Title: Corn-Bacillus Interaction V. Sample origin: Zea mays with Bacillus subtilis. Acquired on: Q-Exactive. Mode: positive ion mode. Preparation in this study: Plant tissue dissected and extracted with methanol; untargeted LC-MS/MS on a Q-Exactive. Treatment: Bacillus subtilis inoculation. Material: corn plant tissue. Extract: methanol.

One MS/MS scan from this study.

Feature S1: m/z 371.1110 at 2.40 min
top (over 50%): 371.109 [C18H20NaO7+ (precursor)] | high (15 to 50%): 124.087 / 143.096 | mid (4 to 15%): 89.060 [C4H9O2+] / 123.118 [C9H15+] / 133.087 [C6H13O3+] / 181.051 / 216.125 / 246.135 / 250.158 / 308.961 | low (up to 4%): 81.071 [C6H9+] / 99.045 [C5H7O2+] / 107.086 [C8H11+] / 145.051 [C6H9O4+] / 196.130 / 260.843 / 346.429
Annotation?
C18H20NaO7+; most likely C18H20O7 as [M+Na]+. No structure assigned. A better scan would help confirm this. Estimated probability 0.88.
